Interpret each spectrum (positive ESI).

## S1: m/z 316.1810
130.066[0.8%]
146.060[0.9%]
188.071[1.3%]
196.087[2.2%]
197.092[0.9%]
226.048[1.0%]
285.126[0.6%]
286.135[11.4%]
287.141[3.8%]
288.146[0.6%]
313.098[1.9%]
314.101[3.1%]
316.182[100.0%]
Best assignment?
Ion C21H22N3+, likely [M+H]+ of C21H21N3; structure open. This scan alone may not settle the call. (p = 0.73). Elutes at 14.2 min.
Structure candidates for C21H21N3 [M+H]+, most likely first: 5-ethyl-6-phenyl-6H-phenanthridine-3,8-diamine, CCN1c2cc(N)ccc2-c2ccc(N)cc2C1c1ccccc1 27%; other 73%

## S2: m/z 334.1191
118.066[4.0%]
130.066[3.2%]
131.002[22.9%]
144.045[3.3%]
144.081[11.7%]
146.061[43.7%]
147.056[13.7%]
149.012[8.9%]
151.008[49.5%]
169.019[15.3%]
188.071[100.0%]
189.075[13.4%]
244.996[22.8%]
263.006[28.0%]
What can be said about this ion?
Probably not a sample metabolite as such: calcium adduct ion, CaC9H27N2O6Cl+. (p = 0.51). Elutes at 14.1 min.

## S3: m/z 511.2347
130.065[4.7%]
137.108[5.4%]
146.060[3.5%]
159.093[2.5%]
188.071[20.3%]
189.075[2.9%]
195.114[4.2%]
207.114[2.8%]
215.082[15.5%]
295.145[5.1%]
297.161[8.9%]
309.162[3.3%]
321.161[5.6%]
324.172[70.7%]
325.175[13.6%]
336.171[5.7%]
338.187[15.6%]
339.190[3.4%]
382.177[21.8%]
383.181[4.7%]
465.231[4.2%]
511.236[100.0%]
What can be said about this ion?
By mass alone: 137.108 C8H13N2+, 130.065 C9H8N+. Elutes at 13.8 min.

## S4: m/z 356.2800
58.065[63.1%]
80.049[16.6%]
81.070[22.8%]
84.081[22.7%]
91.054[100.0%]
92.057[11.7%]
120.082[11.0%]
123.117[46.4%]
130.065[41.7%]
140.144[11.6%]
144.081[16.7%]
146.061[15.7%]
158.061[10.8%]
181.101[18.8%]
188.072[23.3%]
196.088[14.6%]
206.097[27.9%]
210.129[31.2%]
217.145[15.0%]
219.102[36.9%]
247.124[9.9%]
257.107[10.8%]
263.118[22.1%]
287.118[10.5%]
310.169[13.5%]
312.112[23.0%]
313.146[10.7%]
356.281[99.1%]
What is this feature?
Fragments: 123.117 C9H15+, 91.054 C7H7+, 58.065 C3H8N+. Ion C20H38NO4+, likely [M+H]+ of C20H37NO4; structure open. (p = 0.75). Elutes at 14.3 min.

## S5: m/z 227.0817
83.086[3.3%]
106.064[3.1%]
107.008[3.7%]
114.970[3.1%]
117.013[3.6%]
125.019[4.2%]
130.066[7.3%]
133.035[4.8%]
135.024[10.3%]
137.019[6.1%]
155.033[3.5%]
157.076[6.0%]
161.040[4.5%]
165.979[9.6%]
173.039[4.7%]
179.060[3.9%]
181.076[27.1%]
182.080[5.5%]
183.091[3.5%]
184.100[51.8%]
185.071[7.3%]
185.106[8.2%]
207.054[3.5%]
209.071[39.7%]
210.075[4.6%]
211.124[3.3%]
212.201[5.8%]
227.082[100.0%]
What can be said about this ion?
Mass differences fit H2O to 209.071, C2H2O to 185.071, CH2O2 to 181.076. Ion C13H11N2O2+, likely [M+H]+ of C13H10N2O2; structure open. (p = 0.95). Elutes at 13.7 min.
Structure candidates for C13H10N2O2 [M+H]+, most likely first: Sphecoline G, CC(=O)c1nc(O)cc2c1[nH]c1ccccc12 12%; other 88%

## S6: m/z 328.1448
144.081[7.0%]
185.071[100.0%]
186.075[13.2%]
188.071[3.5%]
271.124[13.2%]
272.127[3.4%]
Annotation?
Tentative formulas, best first: C21H18N3O+ (score 0.73, explains 66%). If right, neutral C21H17N3O, [M+H]+. Assuming C21H18N3O+: fragments: 271.124 C19H15N2+, 185.071 C11H9N2O+, 144.081 C10H10N+. Elutes at 14.0 min.

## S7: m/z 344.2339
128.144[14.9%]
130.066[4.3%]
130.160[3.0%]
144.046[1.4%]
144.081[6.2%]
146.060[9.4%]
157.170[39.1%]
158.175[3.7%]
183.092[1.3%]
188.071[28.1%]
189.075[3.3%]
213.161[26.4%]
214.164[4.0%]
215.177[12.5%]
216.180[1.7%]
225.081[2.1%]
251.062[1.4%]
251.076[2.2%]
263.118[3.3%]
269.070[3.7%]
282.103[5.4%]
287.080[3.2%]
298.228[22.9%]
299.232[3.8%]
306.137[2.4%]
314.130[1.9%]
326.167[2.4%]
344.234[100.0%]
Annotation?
Mass differences fit CH2O2 to 298.228. Ion C20H30N3O2+, likely [M+H]+ of C20H29N3O2; structure open. (p = 0.75). Elutes at 13.8 min.

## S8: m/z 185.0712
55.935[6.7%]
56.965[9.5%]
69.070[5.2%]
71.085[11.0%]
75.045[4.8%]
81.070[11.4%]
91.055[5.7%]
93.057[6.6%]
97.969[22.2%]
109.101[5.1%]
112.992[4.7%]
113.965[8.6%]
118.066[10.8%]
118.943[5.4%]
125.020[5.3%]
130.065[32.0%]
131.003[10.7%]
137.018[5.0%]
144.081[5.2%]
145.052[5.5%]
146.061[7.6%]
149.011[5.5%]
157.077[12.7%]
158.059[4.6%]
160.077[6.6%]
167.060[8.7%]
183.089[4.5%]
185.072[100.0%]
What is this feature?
Mass differences fit H2O to 167.060, CO to 157.077. Tentative composition C11H9N2O+. May be an in-source fragment. Elutes at 14.0 min.

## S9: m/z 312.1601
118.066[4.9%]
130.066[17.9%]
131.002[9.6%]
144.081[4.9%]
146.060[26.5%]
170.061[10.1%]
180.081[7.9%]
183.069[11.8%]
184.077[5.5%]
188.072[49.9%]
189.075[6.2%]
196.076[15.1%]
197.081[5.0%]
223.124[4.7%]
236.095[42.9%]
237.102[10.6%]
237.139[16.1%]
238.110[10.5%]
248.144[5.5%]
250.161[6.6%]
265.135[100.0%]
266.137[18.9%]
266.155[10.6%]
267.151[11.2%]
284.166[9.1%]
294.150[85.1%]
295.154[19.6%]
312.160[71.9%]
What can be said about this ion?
Mass differences fit H2O to 294.150, CH2O2 to 266.155. Tentative composition C19H22NO3+. Elutes at 13.6 min.

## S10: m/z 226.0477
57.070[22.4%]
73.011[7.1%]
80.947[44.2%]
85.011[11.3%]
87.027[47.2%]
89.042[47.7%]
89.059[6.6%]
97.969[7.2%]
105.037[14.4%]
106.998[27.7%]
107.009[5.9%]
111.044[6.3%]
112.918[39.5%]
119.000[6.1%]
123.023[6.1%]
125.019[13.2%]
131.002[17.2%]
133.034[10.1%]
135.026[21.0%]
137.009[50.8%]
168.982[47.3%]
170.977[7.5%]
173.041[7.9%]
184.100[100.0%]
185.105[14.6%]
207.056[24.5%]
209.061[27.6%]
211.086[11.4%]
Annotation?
By mass alone: 111.044 C6H7O2+, 89.059 C4H9O2+, 57.070 C4H9+. Elutes at 14.2 min.

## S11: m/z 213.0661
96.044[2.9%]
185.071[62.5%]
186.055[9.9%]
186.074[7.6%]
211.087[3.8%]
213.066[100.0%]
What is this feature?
Mass differences fit HCN to 186.055, CO to 185.071. Main product ions: 186.055 C11H8NO2+, 185.071 C11H9N2O+. [M+H]+ of C12H8N2O2, probably 2-Amino-3H-phenoxazin-3-one, Nc1cc2nc3ccccc3oc-2cc1=O. (p = 0.89). Elutes at 14.0 min.
Structure candidates for C12H8N2O2 [M+H]+, most likely first: 2-Amino-3H-phenoxazin-3-one, Nc1cc2nc3ccccc3oc-2cc1=O 89%; other 11%

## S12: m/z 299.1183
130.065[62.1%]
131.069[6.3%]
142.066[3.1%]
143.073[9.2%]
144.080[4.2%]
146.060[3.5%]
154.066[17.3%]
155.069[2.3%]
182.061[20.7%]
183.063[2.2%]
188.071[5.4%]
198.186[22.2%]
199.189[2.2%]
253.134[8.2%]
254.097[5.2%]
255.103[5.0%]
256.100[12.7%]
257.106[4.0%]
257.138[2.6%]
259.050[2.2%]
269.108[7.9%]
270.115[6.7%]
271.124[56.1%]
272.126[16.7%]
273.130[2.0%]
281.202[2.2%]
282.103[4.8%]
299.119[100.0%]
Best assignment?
Mass differences fit CO to 271.124, CH2O to 269.108. Ion C20H15N2O+, likely [M+H]+ of C20H14N2O; structure open. Likely class: Indoles and derivatives. (p = 0.85). Elutes at 13.5 min.
Structure candidates for C20H14N2O [M+H]+, most likely first: O=C1Cc2c([nH]c3ccccc23)C=Cc2c1[nH]c1ccccc21 (in silico) 9%; O=C1C(=Cc2c[nH]c3ccccc23)Cc2c1[nH]c1ccccc21 (in silico) 3%; other 88%

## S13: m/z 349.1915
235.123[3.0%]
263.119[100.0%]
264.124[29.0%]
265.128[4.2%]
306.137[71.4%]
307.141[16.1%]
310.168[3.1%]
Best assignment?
Tentative composition C22H25N2O2+. (p = 0.51). Elutes at 13.9 min.

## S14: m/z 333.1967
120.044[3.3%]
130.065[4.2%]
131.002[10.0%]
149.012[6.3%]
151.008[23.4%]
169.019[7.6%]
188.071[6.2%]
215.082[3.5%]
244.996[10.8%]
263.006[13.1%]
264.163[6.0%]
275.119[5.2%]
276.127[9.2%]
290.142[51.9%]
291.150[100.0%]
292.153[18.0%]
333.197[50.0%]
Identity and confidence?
Reads as metal adduct ion. (p = 0.52). Elutes at 14.3 min.

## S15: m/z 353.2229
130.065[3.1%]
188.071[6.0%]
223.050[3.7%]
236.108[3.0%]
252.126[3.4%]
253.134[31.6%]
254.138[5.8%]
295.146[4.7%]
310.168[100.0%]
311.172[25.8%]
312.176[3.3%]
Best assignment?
Tentative composition C22H29N2O2+. (p = 0.85). Elutes at 13.8 min.

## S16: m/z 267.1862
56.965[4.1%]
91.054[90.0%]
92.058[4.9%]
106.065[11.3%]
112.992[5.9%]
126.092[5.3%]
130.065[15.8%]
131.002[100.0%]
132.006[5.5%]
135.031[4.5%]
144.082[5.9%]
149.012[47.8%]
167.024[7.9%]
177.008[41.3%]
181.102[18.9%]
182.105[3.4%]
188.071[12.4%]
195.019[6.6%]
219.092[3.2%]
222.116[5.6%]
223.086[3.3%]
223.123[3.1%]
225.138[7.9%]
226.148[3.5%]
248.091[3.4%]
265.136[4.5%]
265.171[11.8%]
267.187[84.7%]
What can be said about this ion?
Assigned ions: 225.138 C15H17N2+, 181.102 C14H13+, 144.082 C10H10N+, 130.065 C9H8N+, 106.065 C7H8N+, 91.054 C7H7+. Ion C18H23N2+, likely [M+H]+ of C18H22N2; structure open. Elutes at 13.6 min.

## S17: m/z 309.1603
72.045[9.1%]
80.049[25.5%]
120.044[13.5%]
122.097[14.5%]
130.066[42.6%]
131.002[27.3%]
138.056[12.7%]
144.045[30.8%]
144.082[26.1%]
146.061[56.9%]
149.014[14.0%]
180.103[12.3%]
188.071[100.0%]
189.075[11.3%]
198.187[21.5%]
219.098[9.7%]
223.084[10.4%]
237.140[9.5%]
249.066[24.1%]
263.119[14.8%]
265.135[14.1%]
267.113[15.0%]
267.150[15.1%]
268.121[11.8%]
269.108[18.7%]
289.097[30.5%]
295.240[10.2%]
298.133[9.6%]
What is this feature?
Mass differences fit C2H2O to 267.150, C3H6 to 267.113, C2H6O to 263.119. Tentative composition C19H21N2O2+. (p = 0.63). Elutes at 14.0 min.

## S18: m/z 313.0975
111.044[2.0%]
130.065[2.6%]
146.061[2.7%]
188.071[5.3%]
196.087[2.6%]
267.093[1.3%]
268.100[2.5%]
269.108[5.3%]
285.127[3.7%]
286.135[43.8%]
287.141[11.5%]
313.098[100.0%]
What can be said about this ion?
Mass differences fit CO2 to 269.108. By mass alone: 130.065 C9H8N+. Elutes at 14.2 min.

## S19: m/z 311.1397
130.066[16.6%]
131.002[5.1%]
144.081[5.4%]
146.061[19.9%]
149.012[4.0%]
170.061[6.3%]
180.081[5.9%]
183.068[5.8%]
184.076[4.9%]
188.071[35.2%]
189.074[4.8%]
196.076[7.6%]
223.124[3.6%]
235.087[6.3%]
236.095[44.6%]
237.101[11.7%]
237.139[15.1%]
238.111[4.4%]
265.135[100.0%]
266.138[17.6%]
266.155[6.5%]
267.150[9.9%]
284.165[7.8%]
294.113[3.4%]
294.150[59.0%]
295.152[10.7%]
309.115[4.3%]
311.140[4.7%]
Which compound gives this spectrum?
Mass differences fit CH2O2 to 265.135, C2H2O3 to 237.139. Fragments: 267.150 C17H19N2O+, 265.135 C17H17N2O+, 237.139 C16H17N2+, 188.071 C11H10NO2+, 146.061 C9H8NO+, 130.066 C9H8N+. Tentative composition C18H19N2O3+. (p = 0.63). Elutes at 13.7 min.

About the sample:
Acquired on: maXis
Preparation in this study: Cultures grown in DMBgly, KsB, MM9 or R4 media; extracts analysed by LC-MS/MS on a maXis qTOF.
Run details: run type: medium control; medium: DMBgly
Data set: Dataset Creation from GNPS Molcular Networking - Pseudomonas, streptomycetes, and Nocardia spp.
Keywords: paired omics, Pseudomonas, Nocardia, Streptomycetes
